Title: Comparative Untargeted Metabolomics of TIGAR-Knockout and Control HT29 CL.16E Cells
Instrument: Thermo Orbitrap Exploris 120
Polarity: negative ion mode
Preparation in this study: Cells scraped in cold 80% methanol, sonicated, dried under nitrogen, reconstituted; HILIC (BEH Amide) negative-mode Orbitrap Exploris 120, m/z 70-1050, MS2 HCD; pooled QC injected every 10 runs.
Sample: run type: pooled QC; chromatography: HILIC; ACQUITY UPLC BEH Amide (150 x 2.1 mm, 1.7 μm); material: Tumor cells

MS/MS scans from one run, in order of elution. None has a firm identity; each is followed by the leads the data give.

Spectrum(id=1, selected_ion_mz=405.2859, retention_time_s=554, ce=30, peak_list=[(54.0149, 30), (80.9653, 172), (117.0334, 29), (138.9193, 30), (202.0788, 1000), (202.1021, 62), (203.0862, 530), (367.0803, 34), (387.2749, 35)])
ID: Candidate ion formulas, none certain: C22H37N4O3- (score 0.12, explains 64%). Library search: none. The spectrum may be mixed.

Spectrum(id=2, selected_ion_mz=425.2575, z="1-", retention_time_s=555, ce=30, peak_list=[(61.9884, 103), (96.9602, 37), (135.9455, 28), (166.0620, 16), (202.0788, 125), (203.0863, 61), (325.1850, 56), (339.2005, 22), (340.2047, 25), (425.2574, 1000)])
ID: Candidate ion formulas, none certain: C22H38N2O4P- (score 0.15, explains 67%). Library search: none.

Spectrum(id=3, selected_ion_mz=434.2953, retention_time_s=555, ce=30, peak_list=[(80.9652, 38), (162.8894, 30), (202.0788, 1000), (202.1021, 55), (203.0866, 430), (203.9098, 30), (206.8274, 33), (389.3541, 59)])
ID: Formula: undetermined. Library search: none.

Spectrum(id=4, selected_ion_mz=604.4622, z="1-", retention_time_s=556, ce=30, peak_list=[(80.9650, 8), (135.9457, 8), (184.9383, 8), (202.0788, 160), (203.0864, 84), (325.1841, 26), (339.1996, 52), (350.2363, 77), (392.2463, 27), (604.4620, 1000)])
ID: Likely formula C33H67NO6S ([M-H]-, ion C33H66NO6S-).

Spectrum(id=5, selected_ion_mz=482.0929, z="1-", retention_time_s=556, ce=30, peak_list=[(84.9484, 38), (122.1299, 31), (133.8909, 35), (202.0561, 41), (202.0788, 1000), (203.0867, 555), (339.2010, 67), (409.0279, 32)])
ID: Candidate ion formulas, none certain: C20H20NO13- (score 0.84, explains 72%). The first would be C20H21NO13 as [M-H]-. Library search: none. The spectrum may be mixed.

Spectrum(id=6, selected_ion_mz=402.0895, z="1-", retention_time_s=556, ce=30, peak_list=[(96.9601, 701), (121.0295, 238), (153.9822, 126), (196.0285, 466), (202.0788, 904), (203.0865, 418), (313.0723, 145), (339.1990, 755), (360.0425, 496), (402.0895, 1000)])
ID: Neutral losses: C3H6 to 360.0425. Formula: undetermined. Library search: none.

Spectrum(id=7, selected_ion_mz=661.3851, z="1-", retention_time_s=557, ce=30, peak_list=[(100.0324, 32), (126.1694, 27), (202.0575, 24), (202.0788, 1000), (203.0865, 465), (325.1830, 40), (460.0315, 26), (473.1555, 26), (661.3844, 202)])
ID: Candidate ion formulas, none certain: C39H53N2O7- (score 0.19, explains 76%). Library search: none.

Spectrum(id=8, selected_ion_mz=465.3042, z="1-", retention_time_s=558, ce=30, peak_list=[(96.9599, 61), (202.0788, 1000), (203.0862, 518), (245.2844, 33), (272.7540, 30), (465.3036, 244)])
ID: Ion formula probably C27H45O4S-.

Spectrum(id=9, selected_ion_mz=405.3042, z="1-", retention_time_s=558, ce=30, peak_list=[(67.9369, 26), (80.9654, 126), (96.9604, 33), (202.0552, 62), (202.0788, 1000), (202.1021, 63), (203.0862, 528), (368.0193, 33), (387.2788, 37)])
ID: Candidate ion formulas, none certain: C22H45O4S- (score 0.29, explains 69%). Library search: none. The spectrum may be mixed.

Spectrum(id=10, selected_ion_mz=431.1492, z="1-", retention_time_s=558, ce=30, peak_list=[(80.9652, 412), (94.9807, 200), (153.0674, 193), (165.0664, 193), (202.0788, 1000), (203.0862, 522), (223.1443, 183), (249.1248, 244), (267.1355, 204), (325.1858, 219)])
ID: Candidate ion formulas, none certain: C18H27N2O8S- (score 0.74, explains 88%). The first would be C18H28N2O8S as [M-H]-. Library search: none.

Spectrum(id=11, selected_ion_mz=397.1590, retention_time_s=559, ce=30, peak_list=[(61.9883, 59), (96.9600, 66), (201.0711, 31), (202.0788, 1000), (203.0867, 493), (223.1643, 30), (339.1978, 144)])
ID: Candidate ion formulas, none certain: C22H25N2O3S- (score 0.70, explains 72%). The first would be C22H26N2O3S as [M-H]-. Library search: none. The spectrum may be mixed.

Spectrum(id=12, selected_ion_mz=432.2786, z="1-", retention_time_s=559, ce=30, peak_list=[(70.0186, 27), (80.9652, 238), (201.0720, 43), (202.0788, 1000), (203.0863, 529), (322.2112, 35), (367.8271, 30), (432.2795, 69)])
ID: Candidate ion formulas, none certain: C22H42NO5S- (score 0.32, explains 75%). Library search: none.

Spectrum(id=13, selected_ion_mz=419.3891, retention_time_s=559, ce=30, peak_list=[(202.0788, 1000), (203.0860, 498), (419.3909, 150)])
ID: Ion formula probably C28H51O2-. The spectrum may be mixed.

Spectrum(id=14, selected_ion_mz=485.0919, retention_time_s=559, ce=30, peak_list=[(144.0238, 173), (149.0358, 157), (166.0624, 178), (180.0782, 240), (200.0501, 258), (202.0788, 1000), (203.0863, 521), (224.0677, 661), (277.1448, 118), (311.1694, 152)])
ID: Candidate ion formulas, none certain: C25H17N4O5S- (score 0.14, explains 80%). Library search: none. The spectrum may be mixed.

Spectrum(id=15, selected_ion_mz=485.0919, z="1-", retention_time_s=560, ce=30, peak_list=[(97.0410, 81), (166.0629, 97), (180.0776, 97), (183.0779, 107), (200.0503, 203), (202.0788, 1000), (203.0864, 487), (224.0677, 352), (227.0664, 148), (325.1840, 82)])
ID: Candidate ion formulas, none certain: C14H22N4O13P- (score 0.40, explains 86%); C25H17N4O5S- (score 0.21, explains 93%). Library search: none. The spectrum may be mixed.

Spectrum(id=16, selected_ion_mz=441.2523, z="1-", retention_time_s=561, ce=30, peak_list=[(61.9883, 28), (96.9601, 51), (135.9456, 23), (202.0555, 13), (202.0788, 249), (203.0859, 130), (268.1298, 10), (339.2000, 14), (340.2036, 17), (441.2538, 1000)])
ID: Candidate ion formulas, none certain: C20H41O8S- (score 0.30, explains 61%); C22H38N2O5P- (score 0.19, explains 65%). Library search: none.

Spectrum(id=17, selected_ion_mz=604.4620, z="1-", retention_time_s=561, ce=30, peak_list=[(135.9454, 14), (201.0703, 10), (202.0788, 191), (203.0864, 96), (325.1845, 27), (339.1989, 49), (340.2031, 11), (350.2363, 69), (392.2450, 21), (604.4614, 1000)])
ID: Likely formula C33H67NO6S ([M-H]-, ion C33H66NO6S-).

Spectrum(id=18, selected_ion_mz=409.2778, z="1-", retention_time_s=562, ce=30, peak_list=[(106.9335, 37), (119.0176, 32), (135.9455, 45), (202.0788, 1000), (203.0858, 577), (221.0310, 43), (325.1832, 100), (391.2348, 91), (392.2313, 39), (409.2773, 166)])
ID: Candidate ion formulas, none certain: C24H41O3S- (score 0.52, explains 63%). The first would be C24H42O3S as [M-H]-. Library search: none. The spectrum may be mixed.

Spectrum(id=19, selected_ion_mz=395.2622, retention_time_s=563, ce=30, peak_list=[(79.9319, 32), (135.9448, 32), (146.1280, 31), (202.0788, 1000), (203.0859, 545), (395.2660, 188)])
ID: Candidate ion formulas, none certain: C23H39O3S- (score 0.42, explains 77%). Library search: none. The spectrum may be mixed.

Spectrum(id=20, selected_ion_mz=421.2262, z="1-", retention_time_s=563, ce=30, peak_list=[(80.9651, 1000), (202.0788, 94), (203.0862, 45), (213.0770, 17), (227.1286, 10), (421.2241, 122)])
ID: [M-H]- of C20H38O7S; probably Docusate, CCCCC(CC)COC(=O)CC(C(=O)OCC(CC)CCCC)S(=O)(=O)O or a near isomer. Likely class: Fatty Acyls. Confidence 0.81.
Structure candidates for C20H38O7S [M-H]-, most likely first: Docusate, CCCCC(CC)COC(=O)CC(C(=O)OCC(CC)CCCC)S(=O)(=O)O: 0.29 | 1,4-dioctoxy-1,4-dioxobutane-2-sulfonic acid, CCCCCCCCOC(=O)CC(C(=O)OCCCCCCCC)S(=O)(=O)O: 0.06 | 1,4-di(octan-4-yloxy)-1,4-dioxobutane-2-sulfonic acid, CCCCC(CCC)OC(=O)CC(C(=O)OC(CCC)CCCC)S(=O)(=O)O: 0.05 | 2,3-bis(2-ethylhexyl)-2-sulfobutanedioic acid, CCCCC(CC)CC(C(=O)O)C(CC(CC)CCCC)(C(=O)O)S(=O)(=O)O: 0.04 | 1,4-di(octan-3-yloxy)-1,4-dioxobutane-2-sulfonic acid, CCCCCC(CC)OC(=O)CC(C(=O)OC(CC)CCCCC)S(=O)(=O)O: 0.04 | none of these: 0.52

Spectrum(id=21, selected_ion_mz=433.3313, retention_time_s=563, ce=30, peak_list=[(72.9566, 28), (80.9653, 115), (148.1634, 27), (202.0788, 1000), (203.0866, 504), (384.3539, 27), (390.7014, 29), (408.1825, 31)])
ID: Candidate ion formulas, none certain: C27H45O4- (score 0.71, explains 59%). The first would be C27H46O4 as [M-H]-. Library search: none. The spectrum may be mixed.

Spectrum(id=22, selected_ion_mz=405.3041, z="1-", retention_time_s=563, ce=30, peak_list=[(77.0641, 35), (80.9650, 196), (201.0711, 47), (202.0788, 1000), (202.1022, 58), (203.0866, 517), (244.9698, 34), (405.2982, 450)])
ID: Candidate ion formulas, none certain: C22H45O4S- (score 0.31, explains 80%). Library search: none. The spectrum may be mixed.

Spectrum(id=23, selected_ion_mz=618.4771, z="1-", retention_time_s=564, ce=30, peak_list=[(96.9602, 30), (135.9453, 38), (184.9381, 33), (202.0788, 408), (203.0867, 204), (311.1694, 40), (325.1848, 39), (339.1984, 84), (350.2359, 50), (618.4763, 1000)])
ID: Candidate ion formulas, none certain: C34H68NO6S- (score 0.69, explains 81%). If C34H68NO6S-: fragments: 350.2359 C17H36NO4S-, 311.1694 C17H27O3S-. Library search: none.

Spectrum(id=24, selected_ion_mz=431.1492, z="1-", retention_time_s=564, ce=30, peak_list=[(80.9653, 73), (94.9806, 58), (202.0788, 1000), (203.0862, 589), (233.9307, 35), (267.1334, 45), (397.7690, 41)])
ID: Candidate ion formulas, none certain: C18H27N2O8S- (score 0.70, explains 87%). The first would be C18H28N2O8S as [M-H]-. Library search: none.

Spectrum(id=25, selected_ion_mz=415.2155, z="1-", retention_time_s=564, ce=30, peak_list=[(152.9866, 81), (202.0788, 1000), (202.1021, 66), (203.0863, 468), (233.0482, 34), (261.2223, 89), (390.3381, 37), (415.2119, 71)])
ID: Candidate ion formulas, none certain: C21H35O6S- (score 0.46, explains 85%). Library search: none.

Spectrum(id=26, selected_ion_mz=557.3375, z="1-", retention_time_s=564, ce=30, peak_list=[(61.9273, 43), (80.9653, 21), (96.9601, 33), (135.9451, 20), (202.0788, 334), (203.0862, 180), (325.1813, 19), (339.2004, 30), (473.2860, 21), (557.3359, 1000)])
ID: Candidate ion formulas, none certain: C27H49N4O6S- (score 0.66, explains 78%). The first would be C27H50N4O6S as [M-H]-. If C27H49N4O6S-: assigned ions: 339.2004 C19H31O3S-, 96.9601 HO4S-. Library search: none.

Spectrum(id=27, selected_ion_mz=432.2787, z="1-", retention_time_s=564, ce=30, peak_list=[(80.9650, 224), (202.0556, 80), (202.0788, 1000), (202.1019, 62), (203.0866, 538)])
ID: Candidate ion formulas, none certain: C22H42NO5S- (score 0.27, explains 81%). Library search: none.

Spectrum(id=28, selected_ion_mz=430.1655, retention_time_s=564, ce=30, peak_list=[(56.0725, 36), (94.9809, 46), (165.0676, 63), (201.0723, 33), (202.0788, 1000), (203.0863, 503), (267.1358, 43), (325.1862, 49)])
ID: Candidate ion formulas, none certain: C18H28N3O7S- (score 0.27, explains 94%). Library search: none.

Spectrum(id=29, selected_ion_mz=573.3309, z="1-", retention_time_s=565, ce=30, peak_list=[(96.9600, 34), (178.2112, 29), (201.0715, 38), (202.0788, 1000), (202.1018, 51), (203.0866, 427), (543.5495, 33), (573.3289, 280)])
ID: Candidate ion formulas, none certain: C26H53O11S- (score 0.40, explains 78%). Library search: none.

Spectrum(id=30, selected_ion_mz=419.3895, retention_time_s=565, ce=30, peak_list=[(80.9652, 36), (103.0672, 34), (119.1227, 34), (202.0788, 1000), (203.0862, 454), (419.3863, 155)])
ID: Ion formula probably C28H51O2-. The spectrum may be mixed.

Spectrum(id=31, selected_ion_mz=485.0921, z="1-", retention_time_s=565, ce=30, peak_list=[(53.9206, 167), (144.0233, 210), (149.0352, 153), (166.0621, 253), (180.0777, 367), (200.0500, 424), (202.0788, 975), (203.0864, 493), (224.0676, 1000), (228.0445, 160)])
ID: Candidate ion formulas, none certain: C25H17N4O5S- (score 0.14, explains 81%). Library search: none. The spectrum may be mixed.

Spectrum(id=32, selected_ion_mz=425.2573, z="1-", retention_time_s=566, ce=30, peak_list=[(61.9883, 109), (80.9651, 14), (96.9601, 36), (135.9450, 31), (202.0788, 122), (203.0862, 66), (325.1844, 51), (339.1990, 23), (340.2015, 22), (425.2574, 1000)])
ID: Candidate ion formulas, none certain: C22H38N2O4P- (score 0.16, explains 56%). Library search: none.

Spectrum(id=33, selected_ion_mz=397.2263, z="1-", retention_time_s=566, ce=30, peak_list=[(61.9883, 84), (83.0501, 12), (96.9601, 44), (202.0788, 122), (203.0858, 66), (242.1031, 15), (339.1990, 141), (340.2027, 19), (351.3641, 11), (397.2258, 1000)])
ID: Formula: undetermined. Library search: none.

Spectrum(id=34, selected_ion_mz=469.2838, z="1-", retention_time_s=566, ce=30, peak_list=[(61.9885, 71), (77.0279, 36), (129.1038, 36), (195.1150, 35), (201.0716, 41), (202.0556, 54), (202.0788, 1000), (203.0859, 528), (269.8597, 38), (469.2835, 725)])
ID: Candidate ion formulas, none certain: C24H42N2O5P- (score 0.12, explains 89%). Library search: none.
